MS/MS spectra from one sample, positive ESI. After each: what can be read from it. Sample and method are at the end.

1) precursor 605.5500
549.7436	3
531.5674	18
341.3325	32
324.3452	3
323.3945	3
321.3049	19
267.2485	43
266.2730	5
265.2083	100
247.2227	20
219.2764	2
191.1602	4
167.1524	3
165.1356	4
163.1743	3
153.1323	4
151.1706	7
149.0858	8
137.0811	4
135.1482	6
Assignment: Composition C39H73O4+; not identified further. This scan alone may not settle the call. Some main peaks are unassigned, so the spectrum may be mixed. Eluted at 20.1 min.

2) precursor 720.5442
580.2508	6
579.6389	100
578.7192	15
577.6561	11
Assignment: Ion formula probably C39H77NO8P+. The selected precursor is its M+2 isotope peak. Eluted at 21.3 min.

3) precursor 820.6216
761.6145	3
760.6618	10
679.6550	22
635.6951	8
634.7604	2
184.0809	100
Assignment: Ion formula probably C48H87NO7P+. Eluted at 21.7 min.

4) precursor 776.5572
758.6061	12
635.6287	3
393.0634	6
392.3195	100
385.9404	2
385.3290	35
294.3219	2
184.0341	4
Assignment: Composition C45H79NO7P+; not identified further. This scan alone may not settle the call. (p = 0.98). Eluted at 21.9 min.

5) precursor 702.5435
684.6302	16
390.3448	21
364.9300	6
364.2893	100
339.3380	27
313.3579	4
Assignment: Ion formula probably C39H77NO7P+. This scan alone may not settle the call. (p = 0.79). Eluted at 22.1 min.

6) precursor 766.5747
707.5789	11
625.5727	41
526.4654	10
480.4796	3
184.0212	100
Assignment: Ion formula probably C44H81NO7P+. Some main peaks are unassigned, so the spectrum may be mixed. Eluted at 20.2 min.

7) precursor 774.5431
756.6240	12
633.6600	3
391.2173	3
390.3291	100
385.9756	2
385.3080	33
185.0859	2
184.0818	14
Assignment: Composition C45H77NO7P+; not identified further. Likely class: Glycerophospholipids. This scan alone may not settle the call. (p = 0.97). Eluted at 20.4 min.

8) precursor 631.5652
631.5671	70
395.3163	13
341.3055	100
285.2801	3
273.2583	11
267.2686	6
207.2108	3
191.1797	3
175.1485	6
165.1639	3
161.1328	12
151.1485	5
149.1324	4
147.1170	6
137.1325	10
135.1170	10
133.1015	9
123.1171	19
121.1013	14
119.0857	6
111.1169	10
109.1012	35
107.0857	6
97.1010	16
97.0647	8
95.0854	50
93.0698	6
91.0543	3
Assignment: C41H75O4+; most likely C41H76O5 as [M+H-H2O]+. No structure assigned. Likely class: Glycerolipids. (p = 0.91). Eluted at 20.1 min.
Annotated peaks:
- 631.5671 C41H75O4+ precursor
- 395.3163 C24H43O4+
- 341.3055 C21H41O3+
- 273.2583 C20H33+
- 267.2686 C18H35O+
- 175.1485 C13H19+
- 161.1328 C12H17+
- 151.1485 C11H19+
- 149.1324 C11H17+
- 147.1170 C11H15+
- 137.1325 C10H17+
- 135.1170 C10H15+
- 133.1015 C10H13+
- 123.1171 C9H15+
- 121.1013 C9H13+
- 119.0857 C9H11+
- 111.1169 C8H15+
- 109.1012 C8H13+
- 107.0857 C8H11+
- 97.1010 C7H13+
- 97.0647 C6H9O+
- 95.0854 C7H11+
- 93.0698 C7H9+

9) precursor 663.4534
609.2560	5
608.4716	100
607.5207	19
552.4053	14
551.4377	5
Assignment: Composition C42H64O4P+; not identified further. This scan alone may not settle the call. Some main peaks are unassigned, so the spectrum may be mixed. Eluted at 21.5 min.

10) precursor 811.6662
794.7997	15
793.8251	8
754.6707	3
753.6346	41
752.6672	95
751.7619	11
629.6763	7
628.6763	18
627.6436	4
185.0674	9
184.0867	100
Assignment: Probably SM 42:3;O2, C47H91N2O6P, as [M+H]+. This scan alone may not settle the call. (p = 0.74). Eluted at 22.6 min.
Annotated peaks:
- 752.6672 C46H91NO4P+ (loss of CHNO2)
- 628.6763 C44H86N+
- 627.6436 C44H83O+

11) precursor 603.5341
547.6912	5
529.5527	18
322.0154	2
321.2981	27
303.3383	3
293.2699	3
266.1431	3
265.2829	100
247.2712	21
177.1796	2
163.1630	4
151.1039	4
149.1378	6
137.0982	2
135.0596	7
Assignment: Ion formula probably C39H71O4+. Some main peaks are unassigned, so the spectrum may be mixed. Eluted at 21.4 min.

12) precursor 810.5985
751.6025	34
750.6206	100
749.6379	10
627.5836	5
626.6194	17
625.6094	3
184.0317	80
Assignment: Ion formula probably C46H85NO8P+. This scan alone may not settle the call. (p = 0.72). Eluted at 21.1 min.
Annotated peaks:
- 751.6025 C45H84O6P+ (loss of CHNO2)
- 627.5836 C39H80O3P+

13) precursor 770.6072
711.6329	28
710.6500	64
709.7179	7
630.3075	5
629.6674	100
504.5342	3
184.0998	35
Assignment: Ion formula probably C44H85NO7P+. This scan alone may not settle the call. Some main peaks are unassigned, so the spectrum may be mixed. Eluted at 22.0 min.

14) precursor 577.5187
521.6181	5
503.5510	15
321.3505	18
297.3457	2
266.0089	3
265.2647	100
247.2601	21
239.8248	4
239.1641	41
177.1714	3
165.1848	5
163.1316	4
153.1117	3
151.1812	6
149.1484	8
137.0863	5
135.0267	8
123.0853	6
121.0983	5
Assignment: Ion formula probably C37H69O4+. Eluted at 21.2 min.

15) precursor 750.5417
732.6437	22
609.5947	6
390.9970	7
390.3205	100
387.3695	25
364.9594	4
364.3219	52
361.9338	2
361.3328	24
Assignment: Ion formula probably C43H77NO7P+. This scan alone may not settle the call. Eluted at 20.7 min.

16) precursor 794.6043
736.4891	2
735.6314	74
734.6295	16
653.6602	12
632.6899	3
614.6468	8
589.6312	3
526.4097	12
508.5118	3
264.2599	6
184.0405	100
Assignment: Ion formula probably C46H85NO7P+. This scan alone may not settle the call. Eluted at 21.9 min.

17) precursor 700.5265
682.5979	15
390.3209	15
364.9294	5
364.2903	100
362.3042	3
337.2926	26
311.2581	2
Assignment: Composition C39H75NO7P+; not identified further. This scan alone may not settle the call. (p = 0.97). Eluted at 21.0 min.

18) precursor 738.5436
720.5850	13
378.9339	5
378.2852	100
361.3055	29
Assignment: Ion formula probably C42H77NO7P+. Eluted at 21.6 min.

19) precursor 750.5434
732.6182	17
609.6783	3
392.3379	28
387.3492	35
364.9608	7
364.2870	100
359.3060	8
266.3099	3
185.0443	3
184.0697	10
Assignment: Ion formula probably C43H77NO7P+. This scan alone may not settle the call. Eluted at 21.4 min.

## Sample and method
Organism or sample type: Homo sapiens
Acquired on: LTQ Orbitrap Velos
Genotype: empty vector control
Strain: HEK293T cell line
Material: cultured cells (lipid extract)
Method: positive ion mode lipidomics, LC-MS/MS
Project: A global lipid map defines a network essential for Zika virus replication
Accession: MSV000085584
